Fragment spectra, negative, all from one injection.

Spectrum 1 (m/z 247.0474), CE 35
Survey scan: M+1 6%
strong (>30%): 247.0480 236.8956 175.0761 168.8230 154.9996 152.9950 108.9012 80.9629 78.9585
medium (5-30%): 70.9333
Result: Likely formula C8H13N2O5P ([M-H]-, ion C8H12N2O5P-). Retention 342 s.

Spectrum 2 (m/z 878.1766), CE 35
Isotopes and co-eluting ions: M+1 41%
strong (>30%): 402.9943 158.9249 111.0196 [C4H3N2O2-] 78.9587 [O3P-]
medium (5-30%): 878.1743 [C28H42N5O23P2- precursor] 384.9840 323.0275 [C9H12N2O9P-] 305.0178 290.9683 272.9568 176.9352 174.9791 [C5H4O5P-] 128.0348 [C5H6NO3-] 96.9692 [H2O4P-]
weak (<5%): 715.9607 620.7599 559.3387 554.1386 516.2090 505.0163 328.8912 282.0377 214.7701 203.2144 178.1032 146.0451 [C5H8NO4-] 67.0893 54.9603
Result: Likely formula C28H43N5O23P2 ([M-H]-, ion C28H42N5O23P2-). Retention 368 s.
Candidates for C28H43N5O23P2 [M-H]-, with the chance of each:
  UDP-N-acetylmuramoyl-alanyl-glutamate, CC(=O)NC1C(OP(=O)(O)OP(=O)(O)OCC2OC(n3ccc(=O)[nH]c3=O)C(O)C2O)OC(CO)C(O)C1OC(C)C(=O)NC(C)C(=O)NC(CCC(=O)O)C(=O)O, p=50%
  other, p=50%

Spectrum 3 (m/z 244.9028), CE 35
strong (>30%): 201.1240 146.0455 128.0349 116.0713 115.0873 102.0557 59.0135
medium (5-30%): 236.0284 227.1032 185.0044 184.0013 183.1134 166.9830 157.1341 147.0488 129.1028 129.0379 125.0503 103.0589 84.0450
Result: No confident formula. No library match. The spectrum may be mixed. Retention 361 s.

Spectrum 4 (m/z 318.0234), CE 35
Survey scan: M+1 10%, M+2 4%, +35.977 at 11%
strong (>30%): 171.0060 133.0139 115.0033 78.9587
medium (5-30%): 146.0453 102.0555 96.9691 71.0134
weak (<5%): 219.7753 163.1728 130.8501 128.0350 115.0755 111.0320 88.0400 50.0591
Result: Ranked ion formulas (unconfirmed): C7H13NO11P- 0.82. If right, neutral C7H14NO11P, [M-H]-. If C7H13NO11P-: assigned ions: 171.0060 C3H8O6P-, 146.0453 C5H8NO4-, 133.0139 C4H5O5-, 128.0350 C5H6NO3-, 115.0033 C4H3O4-, 102.0555 C4H8NO2-, 96.9691 H2O4P-, 78.9587 O3P-, 71.0134 C3H3O2-. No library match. Retention 362 s.

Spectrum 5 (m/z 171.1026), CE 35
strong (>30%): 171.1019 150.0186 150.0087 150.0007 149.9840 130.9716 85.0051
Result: Ion formula probably C9H15O3-. Much of the strong signal is not assigned to this ion. The spectrum may be mixed. Retention 356 s.

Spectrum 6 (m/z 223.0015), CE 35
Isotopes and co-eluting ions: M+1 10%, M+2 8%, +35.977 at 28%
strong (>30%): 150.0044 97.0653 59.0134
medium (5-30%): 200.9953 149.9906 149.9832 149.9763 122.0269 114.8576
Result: No confident formula. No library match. Retention 322 s.

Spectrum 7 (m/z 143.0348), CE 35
strong (>30%): 59.0135 [C2H3O2-]
Result: Likely formula C6H8O4 ([M-H]-, ion C6H7O4-). A better scan would help confirm this. The spectrum may be mixed. Retention 332 s.

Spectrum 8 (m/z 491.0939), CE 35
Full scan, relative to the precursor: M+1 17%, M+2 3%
strong (>30%): 245.0428 [C6H14O8P-]
medium (5-30%): 171.0059 [C3H8O6P-] 152.9954 [C3H6O5P-] 78.9587 [O3P-]
weak (<5%): 246.0466
Result: Ion formula probably C12H29O16P2-. Retention 302 s.

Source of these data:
Sample origin: Vibrio cholerae
Mass spectrometer: Thermo Fusion Orbitrap
Method: hilic neg
Material: bacterial cells
Strain: N16961 background
Dataset: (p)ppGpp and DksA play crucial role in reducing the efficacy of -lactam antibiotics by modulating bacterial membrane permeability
